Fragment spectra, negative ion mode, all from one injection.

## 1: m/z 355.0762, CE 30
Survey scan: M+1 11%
strong: 112.9855 [C2H2NaO4-]
medium: 68.9957 [CH2NaO2-]
weak: 98.1287 / 141.0575 / 145.0609
ID: Ion formula probably C12H16N2NaO9-. Another ion of the same compound would help confirm this. Retention 2.6 min.

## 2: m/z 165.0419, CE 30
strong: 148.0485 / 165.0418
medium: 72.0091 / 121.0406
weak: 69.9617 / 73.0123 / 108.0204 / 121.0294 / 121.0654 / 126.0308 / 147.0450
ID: [M-H]- of C6H6N4O2, probably 1-Methylxanthine, Cn1c(=O)[nH]c2nc[nH]c2c1=O. The spectrum may be mixed. Retention 2.5 min.

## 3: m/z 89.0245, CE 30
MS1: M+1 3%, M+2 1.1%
strong: 89.0244 [C3H5O3- precursor]
medium: 60.9932 [CHO3- loss of C2H4]
weak: 59.0138 [C2H3O2- loss of CH2O] / 69.9654 / 71.0138 [C3H3O2- loss of H2O] / 87.0087
ID: [M-H]- of C3H6O3; probably Dihydroxyacetone, O=C(CO)CO or a near isomer. Retention 2.2 min.
Candidates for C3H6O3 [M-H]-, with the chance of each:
Dihydroxyacetone, O=C(CO)CO 0.35
Lactic acid, CC(O)C(=O)O 0.15
3-hydroxypropionic acid, O=C(O)CCO 0.07
not listed 0.43

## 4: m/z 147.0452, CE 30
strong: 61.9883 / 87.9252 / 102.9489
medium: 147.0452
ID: Ion formula probably C9H7O2-. Much of the strong signal is not assigned to this ion. The spectrum may be mixed. Retention 2.5 min.

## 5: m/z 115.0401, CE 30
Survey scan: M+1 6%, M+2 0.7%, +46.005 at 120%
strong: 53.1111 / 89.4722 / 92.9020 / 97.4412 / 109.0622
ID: Ion formula C5H7O3-; adduct and structure open. A better scan would help confirm this. Much of the strong signal is not assigned to this ion. Retention 2.0 min.

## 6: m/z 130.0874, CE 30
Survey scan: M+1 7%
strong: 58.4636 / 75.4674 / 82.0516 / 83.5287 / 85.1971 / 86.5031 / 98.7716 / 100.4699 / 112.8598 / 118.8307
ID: Ion formula C6H12NO2-; adduct and structure open. A better scan would help confirm this. Much of the strong signal is not assigned to this ion. Retention 2.5 min.

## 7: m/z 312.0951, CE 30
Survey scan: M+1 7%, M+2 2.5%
strong: 222.0634 [C8H8N5O3- loss of C3H6O3] / 312.0954 [C11H14N5O6- precursor]
medium: 178.0368 [C6H4N5O2-] / 180.0529 [C6H6N5O2-] / 207.0407 [C9H7N2O4-]
weak: 56.9456 / 90.9333 / 123.0084 / 123.0197 / 143.9670 / 165.0418 [C6H5N4O2-] / 179.0447 / 179.0583 / 194.0689 [C7H8N5O2-] / 223.0661 / 286.7125
ID: C11H14N5O6-; most likely C11H15N5O6 as [M-H]-. No structure assigned. A better scan would help confirm this. Retention 2.5 min.
Candidates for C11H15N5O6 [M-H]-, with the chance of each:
COC1C(O)C(CO)OC1n1c(=O)[nH]c2c(=O)[nH]c(N)nc21 0.33
CC1(O)C(O)C(CO)OC1n1c(=O)[nH]c2c(=O)[nH]c(N)nc21 0.05
CC1(O)C(O)C(CO)OC1(O)c1cnc2c(=O)[nH]c(N)nn12 0.03
COC12N=CN(C3OC(CO)C(O)C3O)C1=NC(=N)NC2=O 0.03
Nc1nc2c([nH]c(=O)n2CC2OC(CO)C(O)C2O)c(=O)[nH]1 0.03
not listed 0.53

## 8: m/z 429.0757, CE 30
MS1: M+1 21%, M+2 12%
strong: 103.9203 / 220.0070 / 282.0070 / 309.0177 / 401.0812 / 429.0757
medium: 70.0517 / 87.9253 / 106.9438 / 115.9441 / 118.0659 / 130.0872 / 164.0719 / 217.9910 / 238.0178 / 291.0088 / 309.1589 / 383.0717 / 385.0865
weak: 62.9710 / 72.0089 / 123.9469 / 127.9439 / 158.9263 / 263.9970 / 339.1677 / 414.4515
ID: Losses from the precursor: CO to 401.0812, CO2 to 385.0865. Retention 2.6 min.

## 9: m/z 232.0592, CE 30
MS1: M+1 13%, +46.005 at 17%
strong: 164.0717 [C9H10NO2- loss of CHNaO2]
medium: 99.9259 / 147.0450 [C9H7O2- (piece *C(Cc1ccccc1)C(=O)O)]
weak: 72.0091 [C2H2NO2-] / 115.9204 / 116.9285 / 143.9519 / 165.0746 / 175.9418 / 186.9350 / 187.9419
ID: [M-H+HCOONa]- of C9H11NO2, probably Phenylalanine, NC(Cc1ccccc1)C(=O)O. Another ion of the same compound would help confirm this. Retention 2.5 min.

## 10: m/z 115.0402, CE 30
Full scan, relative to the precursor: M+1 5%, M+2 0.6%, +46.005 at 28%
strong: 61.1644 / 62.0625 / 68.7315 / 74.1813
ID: Ion formula probably C5H7O3-. A better scan would help confirm this. Much of the strong signal is not assigned to this ion. Retention 2.3 min.

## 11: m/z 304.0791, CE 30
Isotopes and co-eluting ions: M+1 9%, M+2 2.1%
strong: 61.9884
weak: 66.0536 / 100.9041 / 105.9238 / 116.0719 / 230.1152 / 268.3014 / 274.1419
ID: Tentative formulas, best first: C10H14N3O8- (53% of fragment height). Retention 2.2 min.

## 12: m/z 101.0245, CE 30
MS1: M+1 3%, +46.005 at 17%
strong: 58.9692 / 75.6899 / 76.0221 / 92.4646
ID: Ion formula probably C4H5O3-. A better scan would help confirm this. Much of the strong signal is not assigned to this ion. Retention 2.3 min.

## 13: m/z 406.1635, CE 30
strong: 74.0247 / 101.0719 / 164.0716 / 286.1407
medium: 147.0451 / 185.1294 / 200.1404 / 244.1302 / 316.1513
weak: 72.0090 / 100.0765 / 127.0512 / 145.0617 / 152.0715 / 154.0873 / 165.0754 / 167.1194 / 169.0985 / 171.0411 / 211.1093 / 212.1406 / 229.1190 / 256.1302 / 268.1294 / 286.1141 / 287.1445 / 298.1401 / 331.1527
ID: Tentative formulas, best first: C19H24N3O7- (100% of fragment height). The spectrum may be mixed. Retention 2.5 min.

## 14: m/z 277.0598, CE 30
strong: 128.0352 [C5H6NO3-] / 148.0437
medium: 241.0652 / 259.0754
weak: 125.0358 / 129.0390 / 167.0831 [C8H11N2O2-] / 215.0860 / 277.0597 [C10H14ClN2O5- precursor]
ID: [M+Cl]- of C10H14N2O5, probably Thymidine, Cc1cn(C2CC(O)C(CO)O2)c(=O)[nH]c1=O. The spectrum may be mixed. Retention 2.5 min.
Candidates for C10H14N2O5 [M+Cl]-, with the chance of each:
Thymidine, Cc1cn(C2CC(O)C(CO)O2)c(=O)[nH]c1=O 0.87
not listed 0.13

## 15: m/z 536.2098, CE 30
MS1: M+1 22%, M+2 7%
strong: 536.2098 [C21H34N3O13- precursor]
medium: 69.0476 / 71.0138 [C3H3O2-] / 88.0402 [C3H6NO2-] / 115.0036 [C4H3O4-] / 127.0510 [C5H7N2O2-] / 128.0347 [C5H6NO3-] / 130.0872 [C6H12NO2-] / 132.0299 [C4H6NO4-] / 240.1352 [C11H18N3O3-] / 258.1462 [C11H20N3O4-] / 330.1666 [C14H24N3O6-] / 331.1526 / 374.1566 [C15H24N3O8-] / 446.1810 / 518.1985 [C21H32N3O12- loss of H2O]
weak: 138.1788 / 199.0725 [C8H11N2O4-] / 259.1308 [C11H19N2O5-] / 298.2956 / 304.0197 / 428.1638
ID: Ion formula probably C21H34N3O13-. Retention 2.5 min.

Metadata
Instrument: Thermo Scientific Q Exactive Plus
